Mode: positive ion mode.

{"title": "F1", "precursor_mz": 450.2300, "ions": [[120.0814,4,"C8H10N+"],[129.1013,4,"C6H13N2O+"],[130.0608,4],[130.0869,3,"C6H12NO2+"],[138.0519,9,"C5H9NNaO2+"],[169.0561,4],[179.1138,3],[188.0706,6,"C11H10NO2+"],[189.0664,6],[190.0843,4],[199.1069,6],[207.1102,3],[217.0775,5,"C6H14N2NaO5+"],[225.1206,21],[226.1210,4],[246.0808,4],[254.0708,3],[266.1117,7],[277.0586,4],[286.1457,4,"C9H21N5NaO4+"],[304.1689,7,"C12H27NNaO6+"],[322.1725,57],[323.1745,7],[379.2025,3],[405.2103,33,"C18H30N4NaO5+"],[406.2088,12],[433.2018,14,"C19H30N4NaO6+"],[450.2305,100,"C19H33N5NaO6+ precursor"]]}
-> Ion C19H33N5NaO6+, likely [M+Na]+ of C19H33N5O6; structure open. Likely class: Polypeptides. A better scan would help confirm this. (p = 0.92). It comes off at 69 s.
Ranked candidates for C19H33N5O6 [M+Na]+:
CC(C)CC(NC(=O)C(C)N)C(=O)N1CCCC1C(=O)NC(CCC(N)=O)C(=O)O (in silico): 0.12
CCC(C)C(NC(=O)C(C)N)C(=O)N1CCCC1C(=O)NC(CCC(N)=O)C(=O)O (in silico): 0.04
none of these: 0.84

{"title": "F2", "precursor_mz": 546.2393, "ions": [[119.0797,10],[157.0976,7,"C7H13N2O2+"],[171.1113,8,"C8H15N2O2+"],[185.0876,8],[187.1052,9],[199.0752,7,"C13H11O2+"],[203.1016,100,"C8H15N2O4+"],[204.0980,6],[215.1371,40,"C10H19N2O3+"],[217.0744,7,"C15H9N2+"],[218.0782,4],[227.0643,18,"C9H11N2O5+"],[230.1134,28,"C9H16N3O4+"],[235.0902,10,"C8H15N2O6+"],[245.0782,30,"C14H13O4+"],[246.0716,6,"C8H12N3O6+"],[298.1595,4],[316.1872,8],[332.1488,9,"C18H22NO5+"],[344.1554,4]]}
-> Ion C22H36N5O11+, likely [M+H]+ of C22H35N5O11; structure open. (p = 0.83). It comes off at 56 s.
Ranked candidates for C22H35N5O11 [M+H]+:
CC(C)C(NC(=O)C(CCC(=O)O)NC(=O)C(N)CC(=O)O)C(=O)N1CCCC1C(=O)NC(CO)C(=O)O (in silico): 0.13
CC(C)C(NC(=O)C(CC(=O)O)NC(=O)C(N)CCC(=O)O)C(=O)N1CCCC1C(=O)NC(CO)C(=O)O (in silico): 0.04
none of these: 0.83

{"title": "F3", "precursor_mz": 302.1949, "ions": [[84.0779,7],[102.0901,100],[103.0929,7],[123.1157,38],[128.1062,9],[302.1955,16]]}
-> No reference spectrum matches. Tentative formulas, best first: C15H28NO5+ 0.45. It comes off at 59 s.

{"title": "F4", "precursor_mz": 502.2532, "ions": [[129.1022,16,"C6H13N2O+"],[130.0480,10],[183.1131,12,"C9H15N2O2+"],[185.0896,12],[187.0672,9],[187.1058,16,"C8H15N2O3+"],[188.0705,8,"C11H10NO2+"],[199.1069,60,"C9H15N2O3+"],[203.1043,10],[205.0839,10,"C12H13O3+"],[213.0855,14,"C9H13N2O4+"],[217.0786,11],[226.1154,31],[227.1036,100],[228.1054,9],[229.1207,43,"C15H17O2+"],[238.1125,14,"C6H16N5O5+"],[240.1374,12,"C16H18NO+"],[244.1292,19],[247.1266,11,"C10H19N2O5+"],[248.1342,9,"C8H18N5O4+"],[301.1537,10],[314.1339,9,"C13H20N3O6+"],[326.1713,10],[327.1851,9,"C11H27N4O7+"],[331.1575,10,"C13H23N4O6+"],[344.1813,87],[345.1854,23]]}
-> Ion C21H36N5O9+, likely [M+H]+ of C21H35N5O9; structure open. (p = 0.84). It comes off at 76 s.
Ranked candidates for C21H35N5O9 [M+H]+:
CC(N)C(=O)NC(CO)C(=O)N1CCCC1C(=O)NC(CCC(=O)O)C(=O)NC(C(=O)O)C(C)C (in silico): 0.10
none of these: 0.90

{"title": "F5", "precursor_mz": 552.2278, "ions": [[119.0471,5],[136.0734,66],[137.0753,9],[159.0754,13,"C6H11N2O3+"],[187.0710,6,"C7H11N2O4+"],[203.1016,100,"C8H15N2O4+"],[204.1028,14],[366.1628,9]]}
-> [M+H]+ of C24H33N5O10; a weak lead is CC(NC(=O)C(N)CC(=O)O)C(=O)NC(Cc1ccc(O)cc1)C(=O)N1CCCC1C(=O)NC(CO)C(=O)O or something close to it. Likely class: Polypeptides. (p = 0.54). It comes off at 69 s.
Ranked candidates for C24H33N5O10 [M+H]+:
CC(NC(=O)C(N)CC(=O)O)C(=O)NC(Cc1ccc(O)cc1)C(=O)N1CCCC1C(=O)NC(CO)C(=O)O: 0.54
none of these: 0.46

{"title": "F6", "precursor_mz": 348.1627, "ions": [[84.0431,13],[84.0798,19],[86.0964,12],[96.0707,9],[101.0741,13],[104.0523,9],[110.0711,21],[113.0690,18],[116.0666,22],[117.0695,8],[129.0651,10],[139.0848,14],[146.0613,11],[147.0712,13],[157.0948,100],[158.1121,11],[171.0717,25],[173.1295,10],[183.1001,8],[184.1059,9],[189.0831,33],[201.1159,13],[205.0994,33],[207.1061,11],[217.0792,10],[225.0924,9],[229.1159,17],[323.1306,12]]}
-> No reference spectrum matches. Formula: undetermined. Fragments with one fitting formula: 86.0964 C5H12N+, 84.0798 C5H10N+. It comes off at 59 s.

{"title": "F7", "precursor_mz": 436.2158, "ions": [[110.0697,4],[138.0465,5],[169.0528,7],[189.0764,3,"C9H9N4O+"],[211.1049,25],[266.1122,9],[289.1604,3],[290.1423,7],[308.1571,71],[309.1603,10],[391.1944,48,"C17H28N4NaO5+"],[392.2020,13],[393.2098,4,"C17H30N4NaO5+"],[419.1995,17],[436.2138,100,"C18H31N5NaO6+ precursor"]]}
-> Ion C18H31N5NaO6+, likely [M+Na]+ of C18H31N5O6; structure open. (p = 0.88). It comes off at 75 s.

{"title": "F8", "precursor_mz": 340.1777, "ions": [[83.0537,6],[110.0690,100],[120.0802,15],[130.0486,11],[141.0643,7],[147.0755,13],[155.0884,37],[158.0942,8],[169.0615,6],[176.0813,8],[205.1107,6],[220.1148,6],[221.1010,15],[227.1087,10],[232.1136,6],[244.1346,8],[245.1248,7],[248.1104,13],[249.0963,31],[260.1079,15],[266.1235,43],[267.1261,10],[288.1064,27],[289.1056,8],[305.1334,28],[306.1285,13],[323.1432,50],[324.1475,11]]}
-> Likely metal adduct ion. (p = 0.62). It comes off at 68 s.

{"title": "F9", "precursor_mz": 376.1697, "ions": [[84.0452,18,"C4H6NO+"],[86.0974,16],[102.0535,21,"C4H8NO2+"],[129.0651,5,"C5H9N2O2+"],[132.1006,29,"C6H14NO2+"],[139.0515,13],[141.1010,17,"C7H13N2O+"],[154.0493,5,"C7H8NO3+"],[155.0819,9,"C7H11N2O2+"],[156.0876,5],[166.0858,15,"C9H12NO2+"],[172.0611,6],[181.0612,100,"C8H9N2O3+"],[182.0475,9],[183.1083,8],[187.1067,9,"C8H15N2O3+"],[199.0712,61,"C8H11N2O4+"],[200.0703,7,"C12H10NO2+"],[201.1214,65,"C9H17N2O3+"],[202.1239,7],[209.0560,5],[212.0946,15],[217.0781,20],[227.0657,25,"C9H11N2O5+"],[229.1160,11,"C10H17N2O4+"],[245.0744,7,"C9H13N2O6+"],[247.1269,17,"C10H19N2O5+"],[294.1506,6,"C12H24NO7+"]]}
-> [M+H]+ of C15H25N3O8; a weak lead is Glu-Asp-Leu, CC(C)CC(NC(=O)C(CC(=O)O)NC(=O)C(N)CCC(=O)O)C(=O)O or something close to it. Likely class: Polypeptides. (p = 0.50). It comes off at 56 s.
Ranked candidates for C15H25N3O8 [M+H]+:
Glu-Asp-Leu, CC(C)CC(NC(=O)C(CC(=O)O)NC(=O)C(N)CCC(=O)O)C(=O)O: 0.18
Glu-Asp-Ile, CCC(C)C(NC(=O)C(CC(=O)O)NC(=O)C(N)CCC(=O)O)C(=O)O: 0.08
none of these: 0.74

{"title": "F10", "precursor_mz": 276.1339, "ions": [[103.0552,6],[120.0794,100,"C8H10N+"],[121.0812,12],[186.0914,16,"C12H12NO+"],[231.1120,24,"C13H15N2O2+"],[259.1091,4]]}
-> [M+H]+ of C14H17N3O3; a weak lead is Cyclo(S-Phe-S-Gln), NC(=O)CCC1NC(=O)C(Cc2ccccc2)NC1=O or something close to it. Likely class: Carboxylic acids and derivatives. (p = 0.65). It comes off at 82 s.
Ranked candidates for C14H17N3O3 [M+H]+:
Cyclo(S-Phe-S-Gln), NC(=O)CCC1NC(=O)C(Cc2ccccc2)NC1=O: 0.65
none of these: 0.35

{"title": "F11", "precursor_mz": 589.2850, "ions": [[185.0555,7],[187.1066,100,"C8H15N2O3+"],[188.1098,10],[198.0911,6,"C13H12NO+"],[200.0550,6],[201.1292,10],[202.0834,18],[203.0693,6,"C12H11O3+"],[203.0994,6],[229.1115,5,"C5H17N4O6+"],[253.1213,7,"C17H17O2+"],[259.1010,10],[268.0949,16,"C16H14NO3+"],[285.1200,38],[286.1085,30],[287.1077,5],[299.1234,7],[303.1284,25],[304.1143,17],[331.1635,9,"C18H23N2O4+"],[340.1507,5,"C15H22N3O6+"],[357.1777,10,"C15H25N4O6+"],[358.1769,5,"C12H28N3O9+"],[375.1872,9],[384.1880,11],[385.1760,6],[386.1743,5,"C13H28N3O10+"],[404.1921,6]]}
-> Best ion formula, uncertain: C24H41N6O11+. (p = 0.55). It comes off at 58 s.

{"title": "F12", "precursor_mz": 457.2283, "ions": [[84.0454,5],[86.0953,5,"C5H12N+"],[116.0688,25],[117.0739,4],[118.0831,24],[155.1104,4],[169.0942,8],[180.0752,5,"C8H10N3O2+"],[183.1109,100,"C9H15N2O2+"],[184.1124,9],[211.1051,23,"C10H15N2O3+"],[212.1048,6,"C14H14NO+"],[229.1163,53,"C10H17N2O4+"],[229.1511,39],[230.1138,18],[244.1241,8]]}
-> Best ion formula, uncertain: C20H33N4O8+. (p = 0.58). It comes off at 59 s.

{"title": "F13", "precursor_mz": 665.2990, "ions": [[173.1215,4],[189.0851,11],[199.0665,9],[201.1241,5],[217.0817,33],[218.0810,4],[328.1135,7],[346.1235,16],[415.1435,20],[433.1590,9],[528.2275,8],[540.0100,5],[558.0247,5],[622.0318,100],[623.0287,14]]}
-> Ion C26H45N6O14+, likely [M+H]+ of C26H44N6O14; structure open. Some main peaks are unassigned, so the spectrum may be mixed. It comes off at 78 s.

{"title": "F14", "precursor_mz": 270.1906, "ions": [[84.0449,10,"C4H6NO+"],[86.0856,4],[93.0452,9,"C5H5N2+"],[98.0589,26,"C5H8NO+"],[110.0630,16],[113.1019,6],[118.0833,12],[138.0630,6],[138.1234,9],[141.1028,31,"C7H13N2O+"],[166.1192,20],[169.1003,5],[173.0106,5],[182.1604,5],[183.1023,7],[183.1459,90],[184.1020,4],[184.1531,15,"C8H18N5+"],[195.0864,6],[210.0668,4],[211.1405,100],[212.1441,15],[213.1463,5],[224.1768,4],[225.1664,4],[229.1125,4],[253.1650,5,"C12H21N4O2+"],[270.1901,15,"C12H24N5O2+ precursor"]]}
-> [M+H]+ of C12H23N5O2; a weak lead is cyclo(L-Leu-Arg), CC(C)CC1NC(=O)C(CCCNC(=N)N)NC1=O or something close to it. Likely class: Carboxylic acids and derivatives. (p = 0.59). It comes off at 58 s.
Ranked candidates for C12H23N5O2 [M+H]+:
cyclo(L-Leu-Arg), CC(C)CC1NC(=O)C(CCCNC(=N)N)NC1=O: 0.59
CCC(C)C1NC(=O)C(CCCNC(=N)N)NC1=O (in silico): 0.05
none of these: 0.36

{"title": "F15", "precursor_mz": 298.0963, "ions": [[84.0498,6],[98.0934,6],[110.0690,9],[116.9065,5],[119.0334,12,"C5H3N4+"],[122.0199,7],[130.0818,9],[132.0494,6],[136.0609,100,"C5H6N5+"],[148.0428,6,"C5H10NO2S+"],[164.8940,7],[167.0348,6],[190.0885,6],[195.0924,7,"C10H15N2S+"],[197.1659,7],[218.8550,6],[235.0126,5],[240.1268,6],[251.1514,5],[272.1892,6],[282.0647,7,"C10H12N5O3S+"]]}
-> Ion C11H16N5O3S+, likely [M+H]+ of C11H15N5O3S; structure open. A better scan would help confirm this. (p = 0.80). It comes off at 80 s.
Ranked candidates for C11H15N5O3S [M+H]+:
5'-methylthioadenosine, CSCC1OC(n2cnc3c(N)ncnc32)C(O)C1O: 0.08
CSC1C(O)C(CO)OC1n1cnc2c(N)ncnc21: 0.04
none of these: 0.88

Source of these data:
Source: Staphylococcus aureus
Mass spectrometer: impact
Medium: RPMI + 10% LB
Time: 1.50 h
Method: positive polarity, MS2
Strain: D712
Dataset: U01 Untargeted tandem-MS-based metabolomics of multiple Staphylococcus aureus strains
